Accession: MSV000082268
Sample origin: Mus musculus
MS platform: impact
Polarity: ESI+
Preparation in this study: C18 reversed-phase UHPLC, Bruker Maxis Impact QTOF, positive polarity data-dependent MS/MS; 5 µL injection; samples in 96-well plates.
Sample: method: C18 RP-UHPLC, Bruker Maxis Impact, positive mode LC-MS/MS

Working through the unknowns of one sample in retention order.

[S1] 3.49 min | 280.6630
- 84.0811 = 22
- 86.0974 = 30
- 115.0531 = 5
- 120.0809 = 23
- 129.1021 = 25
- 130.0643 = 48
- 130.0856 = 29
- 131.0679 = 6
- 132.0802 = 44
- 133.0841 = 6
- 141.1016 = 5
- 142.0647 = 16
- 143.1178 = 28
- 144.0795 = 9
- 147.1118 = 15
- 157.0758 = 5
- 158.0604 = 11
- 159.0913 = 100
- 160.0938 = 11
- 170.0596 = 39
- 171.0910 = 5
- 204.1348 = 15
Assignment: No annotation.

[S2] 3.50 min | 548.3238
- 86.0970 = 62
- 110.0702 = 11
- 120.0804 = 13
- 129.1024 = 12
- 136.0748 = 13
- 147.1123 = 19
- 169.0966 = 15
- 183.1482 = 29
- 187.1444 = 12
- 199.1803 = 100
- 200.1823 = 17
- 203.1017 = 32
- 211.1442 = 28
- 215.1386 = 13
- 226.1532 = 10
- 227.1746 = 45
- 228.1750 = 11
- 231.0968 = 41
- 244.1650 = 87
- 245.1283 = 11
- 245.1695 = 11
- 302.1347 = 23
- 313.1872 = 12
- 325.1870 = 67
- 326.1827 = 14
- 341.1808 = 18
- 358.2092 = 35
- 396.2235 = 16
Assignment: Best ion formula, uncertain: C27H50NO8S+. This spectrum alone may not be enough to confirm it. Some main peaks are unassigned, so the spectrum may be mixed.

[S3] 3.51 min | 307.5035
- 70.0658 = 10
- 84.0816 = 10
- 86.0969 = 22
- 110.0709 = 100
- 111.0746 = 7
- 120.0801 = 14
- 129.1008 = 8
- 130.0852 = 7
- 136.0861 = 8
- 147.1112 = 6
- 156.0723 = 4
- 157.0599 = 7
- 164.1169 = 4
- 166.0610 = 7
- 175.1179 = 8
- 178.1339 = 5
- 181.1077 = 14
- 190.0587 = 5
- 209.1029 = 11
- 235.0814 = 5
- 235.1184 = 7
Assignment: No confident match or formula.

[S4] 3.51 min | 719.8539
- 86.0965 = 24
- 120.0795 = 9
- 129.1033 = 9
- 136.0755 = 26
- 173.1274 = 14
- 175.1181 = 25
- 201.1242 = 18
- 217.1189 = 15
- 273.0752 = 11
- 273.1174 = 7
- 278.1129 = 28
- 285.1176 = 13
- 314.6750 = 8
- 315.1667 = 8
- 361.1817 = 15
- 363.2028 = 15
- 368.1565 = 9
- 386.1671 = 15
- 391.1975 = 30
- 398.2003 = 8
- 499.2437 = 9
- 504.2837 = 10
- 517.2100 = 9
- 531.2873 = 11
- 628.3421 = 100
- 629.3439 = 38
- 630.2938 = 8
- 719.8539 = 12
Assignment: Small ions: 136.0755 C8H10NO+, 86.0965 C5H12N+.

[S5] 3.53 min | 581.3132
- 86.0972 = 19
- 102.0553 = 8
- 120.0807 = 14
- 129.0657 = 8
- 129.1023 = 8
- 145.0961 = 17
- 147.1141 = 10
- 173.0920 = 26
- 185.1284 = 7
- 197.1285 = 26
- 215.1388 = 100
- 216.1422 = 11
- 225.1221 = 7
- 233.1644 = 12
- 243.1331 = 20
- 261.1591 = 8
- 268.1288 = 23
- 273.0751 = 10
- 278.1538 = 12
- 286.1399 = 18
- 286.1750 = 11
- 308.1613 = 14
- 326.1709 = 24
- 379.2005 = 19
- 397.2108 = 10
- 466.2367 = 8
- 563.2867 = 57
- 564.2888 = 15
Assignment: Small ions: 173.0920 C7H13N2O3+, 129.0657 C5H9N2O2+.

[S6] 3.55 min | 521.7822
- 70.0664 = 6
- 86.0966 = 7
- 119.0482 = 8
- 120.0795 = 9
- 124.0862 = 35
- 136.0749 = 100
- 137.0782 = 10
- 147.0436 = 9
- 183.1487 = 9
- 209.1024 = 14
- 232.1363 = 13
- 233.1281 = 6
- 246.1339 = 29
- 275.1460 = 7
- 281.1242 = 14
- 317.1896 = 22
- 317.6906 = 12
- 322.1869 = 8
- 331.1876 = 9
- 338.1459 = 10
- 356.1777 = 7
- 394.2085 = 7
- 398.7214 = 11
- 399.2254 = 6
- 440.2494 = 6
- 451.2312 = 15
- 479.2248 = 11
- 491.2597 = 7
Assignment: Small ions: 136.0749 C8H10NO+, 124.0862 C6H10N3+, 86.0966 C5H12N+.

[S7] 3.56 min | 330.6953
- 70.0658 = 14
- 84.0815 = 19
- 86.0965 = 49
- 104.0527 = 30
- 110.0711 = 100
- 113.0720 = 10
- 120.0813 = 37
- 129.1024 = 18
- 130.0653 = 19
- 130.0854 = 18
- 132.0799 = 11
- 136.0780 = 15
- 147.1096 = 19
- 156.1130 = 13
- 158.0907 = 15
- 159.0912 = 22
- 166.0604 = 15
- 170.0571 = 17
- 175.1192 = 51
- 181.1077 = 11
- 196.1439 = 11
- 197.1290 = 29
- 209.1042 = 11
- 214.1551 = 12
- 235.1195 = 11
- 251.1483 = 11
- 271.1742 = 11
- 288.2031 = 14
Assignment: Small ions: 130.0653 C9H8N+, 110.0711 C5H8N3+, 86.0965 C5H12N+.

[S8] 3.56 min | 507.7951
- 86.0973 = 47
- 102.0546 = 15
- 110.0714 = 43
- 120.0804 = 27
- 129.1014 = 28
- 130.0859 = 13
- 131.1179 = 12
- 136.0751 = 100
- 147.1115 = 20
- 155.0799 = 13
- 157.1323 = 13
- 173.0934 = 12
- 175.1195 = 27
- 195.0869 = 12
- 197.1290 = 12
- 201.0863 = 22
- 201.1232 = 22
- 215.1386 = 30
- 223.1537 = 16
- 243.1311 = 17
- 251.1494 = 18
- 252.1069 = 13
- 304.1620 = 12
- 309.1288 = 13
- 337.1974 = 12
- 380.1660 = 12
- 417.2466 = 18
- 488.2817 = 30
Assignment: Small ions: 136.0751 C8H10NO+, 131.1179 C6H15N2O+, 130.0859 C6H12NO2+, 102.0546 C4H8NO2+.

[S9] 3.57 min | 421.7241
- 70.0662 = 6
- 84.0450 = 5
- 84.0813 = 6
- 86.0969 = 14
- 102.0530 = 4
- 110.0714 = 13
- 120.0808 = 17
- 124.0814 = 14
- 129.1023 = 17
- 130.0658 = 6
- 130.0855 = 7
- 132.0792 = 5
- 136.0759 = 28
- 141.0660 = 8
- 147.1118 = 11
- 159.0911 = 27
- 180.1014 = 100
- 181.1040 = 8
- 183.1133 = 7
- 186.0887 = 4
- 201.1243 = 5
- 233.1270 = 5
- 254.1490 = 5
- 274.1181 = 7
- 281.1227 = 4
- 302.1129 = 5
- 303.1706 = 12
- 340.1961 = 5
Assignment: Small ions: 159.0911 C10H11N2+, 141.0660 C6H9N2O2+, 136.0759 C8H10NO+.

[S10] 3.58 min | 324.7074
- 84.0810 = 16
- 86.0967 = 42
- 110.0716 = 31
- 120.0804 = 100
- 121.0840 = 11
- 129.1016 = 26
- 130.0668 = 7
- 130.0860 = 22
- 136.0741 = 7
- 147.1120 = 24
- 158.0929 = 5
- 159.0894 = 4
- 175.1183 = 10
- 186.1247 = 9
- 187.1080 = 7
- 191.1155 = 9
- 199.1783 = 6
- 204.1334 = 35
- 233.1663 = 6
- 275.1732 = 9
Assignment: Small ions: 86.0967 C5H12N+, 84.0810 C5H10N+.

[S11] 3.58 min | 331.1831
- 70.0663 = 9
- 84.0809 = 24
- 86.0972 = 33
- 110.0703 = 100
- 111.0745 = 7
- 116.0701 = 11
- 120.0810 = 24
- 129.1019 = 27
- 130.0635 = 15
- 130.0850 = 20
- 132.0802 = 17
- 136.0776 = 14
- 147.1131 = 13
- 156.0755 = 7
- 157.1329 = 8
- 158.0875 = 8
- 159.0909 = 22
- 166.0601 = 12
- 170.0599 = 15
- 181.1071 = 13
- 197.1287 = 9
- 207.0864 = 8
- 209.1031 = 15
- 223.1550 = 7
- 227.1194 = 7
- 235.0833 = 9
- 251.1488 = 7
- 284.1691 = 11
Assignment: Small ions: 166.0601 C7H8N3O2+, 159.0909 C10H11N2+, 157.1329 C8H17N2O+, 132.0802 C9H10N+, 116.0701 C5H10NO2+, 84.0809 C5H10N+.

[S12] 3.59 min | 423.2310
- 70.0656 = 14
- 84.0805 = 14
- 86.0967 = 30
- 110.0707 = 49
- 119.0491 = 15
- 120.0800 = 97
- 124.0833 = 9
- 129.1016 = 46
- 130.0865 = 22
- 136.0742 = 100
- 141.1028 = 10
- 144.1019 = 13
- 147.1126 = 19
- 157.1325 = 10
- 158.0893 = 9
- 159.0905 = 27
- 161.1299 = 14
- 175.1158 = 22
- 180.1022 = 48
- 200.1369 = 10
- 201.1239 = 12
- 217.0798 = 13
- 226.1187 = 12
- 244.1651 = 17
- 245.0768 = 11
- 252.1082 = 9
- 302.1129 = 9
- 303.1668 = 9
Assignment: Small ions: 144.1019 C7H14NO2+, 130.0865 C6H12NO2+, 110.0707 C5H8N3+, 86.0967 C5H12N+, 84.0805 C5H10N+.

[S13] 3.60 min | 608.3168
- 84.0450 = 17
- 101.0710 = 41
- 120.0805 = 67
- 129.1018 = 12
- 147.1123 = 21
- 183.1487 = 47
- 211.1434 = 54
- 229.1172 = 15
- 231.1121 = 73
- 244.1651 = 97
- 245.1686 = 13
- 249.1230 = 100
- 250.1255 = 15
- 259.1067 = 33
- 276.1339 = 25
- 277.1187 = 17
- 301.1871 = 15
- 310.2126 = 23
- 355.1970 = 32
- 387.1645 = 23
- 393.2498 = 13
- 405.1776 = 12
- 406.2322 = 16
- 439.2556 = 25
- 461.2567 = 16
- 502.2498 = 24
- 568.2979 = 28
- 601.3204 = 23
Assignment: Small ions: 101.0710 C4H9N2O+.

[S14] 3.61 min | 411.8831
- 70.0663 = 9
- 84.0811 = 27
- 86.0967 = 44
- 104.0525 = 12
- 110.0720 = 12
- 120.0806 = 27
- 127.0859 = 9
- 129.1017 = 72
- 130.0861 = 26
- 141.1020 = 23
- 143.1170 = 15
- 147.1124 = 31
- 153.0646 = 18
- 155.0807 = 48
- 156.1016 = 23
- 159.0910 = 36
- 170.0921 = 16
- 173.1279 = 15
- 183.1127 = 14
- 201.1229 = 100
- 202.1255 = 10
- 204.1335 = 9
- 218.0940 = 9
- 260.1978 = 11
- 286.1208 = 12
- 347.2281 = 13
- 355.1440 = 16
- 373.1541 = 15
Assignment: Small ions: 173.1279 C8H17N2O2+, 170.0921 C7H12N3O2+, 159.0910 C10H11N2+, 156.1016 C8H14NO2+, 155.0807 C7H11N2O2+, 141.1020 C7H13N2O+, 130.0861 C6H12NO2+, 127.0859 C6H11N2O+, 86.0967 C5H12N+, 84.0811 C5H10N+.

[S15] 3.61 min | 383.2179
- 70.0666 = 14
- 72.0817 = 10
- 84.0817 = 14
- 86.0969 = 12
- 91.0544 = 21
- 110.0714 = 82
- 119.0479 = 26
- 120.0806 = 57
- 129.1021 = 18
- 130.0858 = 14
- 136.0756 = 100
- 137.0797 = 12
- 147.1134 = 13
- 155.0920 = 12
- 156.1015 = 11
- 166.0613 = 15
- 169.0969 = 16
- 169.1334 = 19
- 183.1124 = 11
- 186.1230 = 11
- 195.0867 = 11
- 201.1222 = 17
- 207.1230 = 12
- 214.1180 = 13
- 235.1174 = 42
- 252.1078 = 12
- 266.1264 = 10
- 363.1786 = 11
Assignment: Small ions: 169.1334 C9H17N2O+, 169.0969 C8H13N2O2+, 156.1015 C8H14NO2+, 155.0920 C6H11N4O+, 136.0756 C8H10NO+, 130.0858 C6H12NO2+, 110.0714 C5H8N3+, 91.0544 C7H7+.
